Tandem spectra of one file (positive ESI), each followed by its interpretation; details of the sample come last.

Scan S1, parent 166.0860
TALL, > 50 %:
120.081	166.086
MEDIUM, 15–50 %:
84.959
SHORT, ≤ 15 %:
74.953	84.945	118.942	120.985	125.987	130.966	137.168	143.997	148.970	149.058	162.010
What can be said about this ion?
Likely formula C9H11NO2 ([M+H]+, ion C9H12NO2+). (p = 0.87). Elutes at 63 s.
Chance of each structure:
Cinnamic acid, O=C(O)C=Cc1ccccc1 as [M+NH4]+: 12%
Phenylalanine, NC(Cc1ccccc1)C(=O)O as [M+H]+: 9%
other: 79%
Fragment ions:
120.081 = C8H10N+ loss of CH2O2
166.086 = C9H12NO2+ precursor

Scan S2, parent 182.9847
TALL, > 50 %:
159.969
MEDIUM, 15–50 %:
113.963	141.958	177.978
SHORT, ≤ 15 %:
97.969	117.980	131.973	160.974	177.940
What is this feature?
Reads as inorganic or metal-containing ion. (p = 0.80). Elutes at 79 s.

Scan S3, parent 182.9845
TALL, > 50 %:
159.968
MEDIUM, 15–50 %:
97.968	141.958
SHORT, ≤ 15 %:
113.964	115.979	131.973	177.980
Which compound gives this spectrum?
Reads as inorganic or metal-containing ion. (p = 0.80). Elutes at 67 s.

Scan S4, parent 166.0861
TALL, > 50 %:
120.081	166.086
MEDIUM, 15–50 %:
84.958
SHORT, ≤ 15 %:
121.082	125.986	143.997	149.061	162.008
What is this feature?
Likely formula C9H11NO2 ([M+H]+, ion C9H12NO2+). This scan alone may not settle the call. (p = 0.81). Elutes at 61 s.
Chance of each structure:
Cinnamic acid, O=C(O)C=Cc1ccccc1 as [M+NH4]+: 11%
Phenylalanine, NC(Cc1ccccc1)C(=O)O as [M+H]+: 8%
other: 81%
Fragment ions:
120.081 = C8H10N+ loss of CH2O2
149.061 = C9H9O2+ loss of NH3
166.086 = C9H12NO2+ precursor

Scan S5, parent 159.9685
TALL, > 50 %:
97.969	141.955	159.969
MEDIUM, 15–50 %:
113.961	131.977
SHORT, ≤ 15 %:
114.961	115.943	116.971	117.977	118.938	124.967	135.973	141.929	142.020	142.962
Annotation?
Reads as inorganic or metal-containing ion. (p = 0.80). Elutes at 54 s.

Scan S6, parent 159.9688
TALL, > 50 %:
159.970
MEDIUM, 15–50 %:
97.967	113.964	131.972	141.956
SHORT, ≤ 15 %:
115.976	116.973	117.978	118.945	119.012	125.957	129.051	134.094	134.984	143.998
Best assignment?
Reads as inorganic or metal-containing ion. (p = 0.80). Elutes at 61 s.

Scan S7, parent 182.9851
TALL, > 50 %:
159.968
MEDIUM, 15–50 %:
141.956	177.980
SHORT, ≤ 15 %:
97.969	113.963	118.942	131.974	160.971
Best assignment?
Reads as inorganic or metal-containing ion. (p = 0.80). Elutes at 65 s.

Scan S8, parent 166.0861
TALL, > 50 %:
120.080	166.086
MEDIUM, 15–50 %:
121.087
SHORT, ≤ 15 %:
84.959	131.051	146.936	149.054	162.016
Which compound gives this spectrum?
[M+H]+ of C9H11NO2, probably Phenylalanine, NC(Cc1ccccc1)C(=O)O. Class: Carboxylic acids and derivatives. This scan alone may not settle the call. (p = 0.82). Elutes at 62 s.
Chance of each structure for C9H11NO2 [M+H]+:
Phenylalanine, NC(Cc1ccccc1)C(=O)O: 82%
other: 18%
Fragment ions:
120.080 = C8H10N+ phenylalanine immonium
166.086 = C9H12NO2+ precursor

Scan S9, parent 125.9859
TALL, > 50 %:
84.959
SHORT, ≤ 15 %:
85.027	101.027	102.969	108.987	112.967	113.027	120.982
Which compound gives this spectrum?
Likely calcium adduct ion: CaC3H4NO2+. This scan alone may not settle the call. (p = 0.73). Elutes at 51 s.

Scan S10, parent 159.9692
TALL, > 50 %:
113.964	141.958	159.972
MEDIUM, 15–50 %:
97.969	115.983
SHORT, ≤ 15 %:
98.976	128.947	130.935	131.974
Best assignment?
Reads as inorganic or metal-containing ion. (p = 0.80). Elutes at 55 s.

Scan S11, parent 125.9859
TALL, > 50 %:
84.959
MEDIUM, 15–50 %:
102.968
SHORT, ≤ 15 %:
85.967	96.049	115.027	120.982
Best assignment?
Likely calcium adduct ion: CaC3H4NO2+. (p = 0.65). Elutes at 83 s.

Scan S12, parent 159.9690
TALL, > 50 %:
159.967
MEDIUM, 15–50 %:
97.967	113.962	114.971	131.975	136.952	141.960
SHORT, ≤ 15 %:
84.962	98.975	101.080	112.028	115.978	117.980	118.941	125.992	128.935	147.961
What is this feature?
Reads as inorganic or metal-containing ion. (p = 0.80). Elutes at 58 s.

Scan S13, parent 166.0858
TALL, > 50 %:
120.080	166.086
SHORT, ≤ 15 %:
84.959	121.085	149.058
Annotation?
[M+H]+ of C9H11NO2, probably Phenylalanine, NC(Cc1ccccc1)C(=O)O. Class: Carboxylic acids and derivatives. This scan alone may not settle the call. (p = 0.86). Elutes at 59 s.
Chance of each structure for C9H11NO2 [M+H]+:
Phenylalanine, NC(Cc1ccccc1)C(=O)O: 86%
other: 14%
Fragment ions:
120.080 = C8H10N+ phenylalanine immonium
166.086 = C9H12NO2+ precursor

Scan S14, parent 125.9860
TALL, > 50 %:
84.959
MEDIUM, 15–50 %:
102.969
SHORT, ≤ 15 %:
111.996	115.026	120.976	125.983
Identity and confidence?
Likely calcium adduct ion: CaC3H4NO2+. This scan alone may not settle the call. (p = 0.58). Elutes at 81 s.

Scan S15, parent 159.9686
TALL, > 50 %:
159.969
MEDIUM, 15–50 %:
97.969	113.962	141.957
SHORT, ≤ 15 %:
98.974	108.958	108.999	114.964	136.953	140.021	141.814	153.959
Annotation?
Reads as inorganic or metal-containing ion. This scan alone may not settle the call. (p = 0.77). Elutes at 59 s.

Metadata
Species: Mus musculus
MS platform: maXis
Study design: Metabolomics of a mouse model of autism induced by maternal immune stimulation (poly I:C) in pregnant mice, with offspring or dams carrying or not Streptococcus colonization. Many tissues and biofluids (feces, brain, liver, placenta, intestine, serum, urine) were sampled.
Sample metadata: material: fluid; treatment: poly I:C, no Streptococcus
Data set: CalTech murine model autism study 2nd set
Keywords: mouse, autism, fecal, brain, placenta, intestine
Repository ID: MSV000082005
